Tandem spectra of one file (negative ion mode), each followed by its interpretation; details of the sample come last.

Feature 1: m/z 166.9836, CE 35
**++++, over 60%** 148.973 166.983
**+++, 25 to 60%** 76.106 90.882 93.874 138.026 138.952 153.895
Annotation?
Reads as inorganic or metal-containing ion. Confidence 0.65. RT 495 s.

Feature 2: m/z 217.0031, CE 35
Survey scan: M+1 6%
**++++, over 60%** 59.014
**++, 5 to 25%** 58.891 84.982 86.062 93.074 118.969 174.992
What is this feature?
Losses from the precursor: C2H2O to 174.992. Formula candidates: C4H11O6P2-, score 0.08. RT 495 s.

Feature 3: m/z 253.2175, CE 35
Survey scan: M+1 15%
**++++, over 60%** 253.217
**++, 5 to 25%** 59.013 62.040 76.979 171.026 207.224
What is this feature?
Best ion formula, uncertain: C16H29O2-. RT 498 s.

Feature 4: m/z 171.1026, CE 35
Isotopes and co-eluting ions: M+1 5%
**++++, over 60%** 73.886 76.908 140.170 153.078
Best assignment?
Best ion formula, uncertain: C9H15O3-. Some main peaks are unassigned, so the spectrum may be mixed. RT 493 s.

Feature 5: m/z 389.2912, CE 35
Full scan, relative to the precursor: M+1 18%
**++++, over 60%** 59.014 [C2H3O2-]
**++, 5 to 25%** 50.049 51.969 130.990 131.960 207.110 298.251
Which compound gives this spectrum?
Best ion formula, uncertain: C21H41O6-. Confidence 0.69. RT 499 s.

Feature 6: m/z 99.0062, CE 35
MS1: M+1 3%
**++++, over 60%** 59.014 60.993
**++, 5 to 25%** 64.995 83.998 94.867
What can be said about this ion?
Reads as salt cluster ion (C2H4O3Na-). This scan alone may not settle the call. Confidence 0.95. RT 491 s.

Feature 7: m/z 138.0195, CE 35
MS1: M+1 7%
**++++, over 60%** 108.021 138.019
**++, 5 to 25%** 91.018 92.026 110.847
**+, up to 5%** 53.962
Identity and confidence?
C6H4NO3-; most likely C6H5NO3 as [M-H]-. No structure assigned. RT 494 s.

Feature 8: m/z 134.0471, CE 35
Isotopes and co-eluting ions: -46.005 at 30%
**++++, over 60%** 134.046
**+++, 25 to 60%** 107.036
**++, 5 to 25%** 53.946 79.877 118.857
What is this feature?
Best ion formula, uncertain: C5H4N5-. RT 497 s.

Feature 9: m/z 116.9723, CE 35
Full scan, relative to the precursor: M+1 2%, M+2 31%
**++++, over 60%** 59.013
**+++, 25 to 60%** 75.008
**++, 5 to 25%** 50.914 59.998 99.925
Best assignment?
Not annotated. RT 500 s.

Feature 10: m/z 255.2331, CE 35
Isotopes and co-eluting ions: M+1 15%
**++++, over 60%** 59.014 [C2H3O2-] 255.233 [C16H31O2- precursor]
**+, up to 5%** 116.972
What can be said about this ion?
C16H31O2-; most likely C16H32O2 as [M-H]-. No structure assigned. This scan alone may not settle the call. Confidence 0.87. RT 500 s.
Chance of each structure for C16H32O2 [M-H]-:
- 0.12 Tetradecyl acetate, CCCCCCCCCCCCCCOC(C)=O
- 0.03 tetradecan-2-yl acetate, CCCCCCCCCCCCC(C)OC(C)=O
- 0.85 not listed

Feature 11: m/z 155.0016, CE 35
**++++, over 60%** 59.014 [C2H3O2- (loss of CH4O3S)]
Annotation?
Best ion formula, uncertain: C3H7O5S-. This spectrum alone may not be enough to confirm it. Confidence 0.78. RT 495 s.
Chance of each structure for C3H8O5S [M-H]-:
- 0.45 LLQ, O=S(=O)(O)CC(O)CO
- 0.03 2,2-dihydroxypropane-1-sulfonic acid, CC(O)(O)CS(=O)(=O)O
- 0.52 not listed

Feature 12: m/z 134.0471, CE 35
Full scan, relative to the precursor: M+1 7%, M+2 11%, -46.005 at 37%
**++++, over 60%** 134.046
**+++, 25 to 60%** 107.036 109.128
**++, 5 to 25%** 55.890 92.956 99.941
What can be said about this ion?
Best ion formula, uncertain: C5H4N5-. RT 491 s.

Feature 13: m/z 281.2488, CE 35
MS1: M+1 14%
**++++, over 60%** 59.013 [C2H3O2-] 281.248 [C18H33O2- precursor]
**++, 5 to 25%** 79.892 84.031
What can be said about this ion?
C18H33O2-; most likely C18H34O2 as [M-H]-. No structure assigned. Confidence 0.70. RT 493 s.
Chance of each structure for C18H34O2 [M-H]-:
- 0.09 11E-Hexadecenyl acetate, CCCCC=CCCCCCCCCCCOC(C)=O
- 0.06 7-Hexadecenyl acetate, CCCCCCCCC=CCCCCCCOC(C)=O
- 0.03 9E-hexadecenyl acetate, CCCCCCC=CCCCCCCCCOC(C)=O
- 0.82 not listed

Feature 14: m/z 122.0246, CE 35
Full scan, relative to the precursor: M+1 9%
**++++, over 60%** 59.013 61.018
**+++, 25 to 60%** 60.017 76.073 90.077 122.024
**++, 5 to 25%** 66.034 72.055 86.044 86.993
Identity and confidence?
Best ion formula, uncertain: C6H4NO2-. This scan alone may not settle the call. RT 495 s.

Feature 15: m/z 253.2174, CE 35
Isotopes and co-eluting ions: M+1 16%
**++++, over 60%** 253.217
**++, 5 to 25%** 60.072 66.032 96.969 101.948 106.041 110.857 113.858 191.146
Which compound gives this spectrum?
Best ion formula, uncertain: C16H29O2-. RT 493 s.

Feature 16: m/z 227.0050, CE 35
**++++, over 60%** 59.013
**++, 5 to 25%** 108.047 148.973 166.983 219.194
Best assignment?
Unknown. The spectrum may be mixed. RT 492 s.

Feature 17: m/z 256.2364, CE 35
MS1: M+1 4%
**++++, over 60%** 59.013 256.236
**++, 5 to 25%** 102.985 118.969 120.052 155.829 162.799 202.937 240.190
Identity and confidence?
C16H31O2-; most likely C16H32O2 as [M-H]-. No structure assigned. What was isolated is the M+1 isotope of that ion. Confidence 0.74. RT 495 s.

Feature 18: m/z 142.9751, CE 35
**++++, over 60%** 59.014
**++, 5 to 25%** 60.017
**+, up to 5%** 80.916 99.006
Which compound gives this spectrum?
Best ion formula, uncertain: C2H4ClO5-. This ion alone may not settle the call. Confidence 0.71. The spectrum may be mixed. RT 498 s.

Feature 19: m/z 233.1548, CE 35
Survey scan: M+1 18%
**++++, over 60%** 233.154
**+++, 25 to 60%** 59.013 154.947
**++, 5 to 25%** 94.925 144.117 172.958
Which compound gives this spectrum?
Best ion formula, uncertain: C15H21O2-. This scan alone may not settle the call. RT 494 s.

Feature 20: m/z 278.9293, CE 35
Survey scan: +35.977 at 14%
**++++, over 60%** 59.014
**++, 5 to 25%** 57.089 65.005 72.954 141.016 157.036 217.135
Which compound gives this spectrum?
Reads as salt cluster ion (C4H6O8ClNaK-). This scan alone may not settle the call. Confidence 0.95. RT 495 s.

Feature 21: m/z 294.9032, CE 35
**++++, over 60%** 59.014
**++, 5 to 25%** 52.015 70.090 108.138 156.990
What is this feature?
Reads as salt cluster ion (C4H6O8ClK2-). This scan alone may not settle the call. Confidence 0.94. The spectrum may be mixed. RT 499 s.

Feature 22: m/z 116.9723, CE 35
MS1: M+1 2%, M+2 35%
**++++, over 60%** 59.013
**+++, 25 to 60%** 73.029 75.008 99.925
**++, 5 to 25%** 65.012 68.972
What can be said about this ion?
No annotation. RT 495 s.

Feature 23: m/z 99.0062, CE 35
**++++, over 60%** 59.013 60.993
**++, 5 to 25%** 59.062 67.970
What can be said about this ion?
Reads as salt cluster ion (C2H4O3Na-). This scan alone may not settle the call. Confidence 0.95. The spectrum may be mixed. RT 498 s.

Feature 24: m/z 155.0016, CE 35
**++++, over 60%** 59.014 [C2H3O2- (loss of CH4O3S)]
Annotation?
Best ion formula, uncertain: C3H7O5S-. This spectrum alone may not be enough to confirm it. Confidence 0.80. RT 500 s.
Chance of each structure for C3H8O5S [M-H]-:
- 0.45 LLQ, O=S(=O)(O)CC(O)CO
- 0.03 2,2-dihydroxypropane-1-sulfonic acid, CC(O)(O)CS(=O)(=O)O
- 0.52 not listed

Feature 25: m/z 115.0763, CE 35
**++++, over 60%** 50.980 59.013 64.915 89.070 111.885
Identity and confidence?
Best ion formula, uncertain: C6H11O2-. Some main peaks are unassigned, so the spectrum may be mixed. The spectrum may be mixed. RT 497 s.

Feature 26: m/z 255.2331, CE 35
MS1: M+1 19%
**++++, over 60%** 59.014 [C2H3O2-] 255.233 [C16H31O2- precursor]
Which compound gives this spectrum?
C16H31O2-; most likely C16H32O2 as [M-H]-. No structure assigned. Confidence 0.79. RT 494 s.
Chance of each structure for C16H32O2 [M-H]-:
- 0.35 Palmitic acid, CCCCCCCCCCCCCCCC(=O)O
- 0.11 Tetradecyl acetate, CCCCCCCCCCCCCCOC(C)=O
- 0.54 not listed

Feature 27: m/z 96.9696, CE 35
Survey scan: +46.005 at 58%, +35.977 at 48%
**++++, over 60%** 78.959 [CClO2- (loss of H2O)]
**+++, 25 to 60%** 60.993 [CHO3- (loss of HCl)]
**++, 5 to 25%** 96.969 [CH2ClO3- precursor]
**+, up to 5%** 88.882
Which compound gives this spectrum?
CH2ClO3-; most likely CH3ClO3 as [M-H]-. No structure assigned. This scan alone may not settle the call. Confidence 0.77. RT 496 s.
Chance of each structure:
- 0.32 chloromethanetriol, OC(O)(O)Cl as [M-H]-
- 0.06 Carbonic acid, O=C(O)O as [M+Cl]-
- 0.62 not listed

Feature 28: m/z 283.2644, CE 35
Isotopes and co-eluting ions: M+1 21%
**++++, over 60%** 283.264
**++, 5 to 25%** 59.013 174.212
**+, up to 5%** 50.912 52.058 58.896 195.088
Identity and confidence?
C18H35O2-; most likely C18H36O2 as [M-H]-. No structure assigned. RT 496 s.

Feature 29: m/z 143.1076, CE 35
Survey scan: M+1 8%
**++++, over 60%** 59.014 [C2H3O2- (loss of C6H12)]
**+++, 25 to 60%** 143.107 [C8H15O2- precursor]
**++, 5 to 25%** 99.006
**+, up to 5%** 61.018 80.916
Best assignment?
C8H15O2-; most likely C8H16O2 as [M-H]-. No structure assigned. Confidence 0.79. RT 496 s.
Chance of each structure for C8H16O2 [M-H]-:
- 0.33 octanoate, CCCCCCCC(=O)O
- 0.04 Hexyl acetate, CCCCCCOC(C)=O
- 0.63 not listed

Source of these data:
Organism: Vibrio cholerae
Instrument: Thermo Fusion Orbitrap
Method: hilic neg
Strain: N16961 background
Material: bacterial cells
Run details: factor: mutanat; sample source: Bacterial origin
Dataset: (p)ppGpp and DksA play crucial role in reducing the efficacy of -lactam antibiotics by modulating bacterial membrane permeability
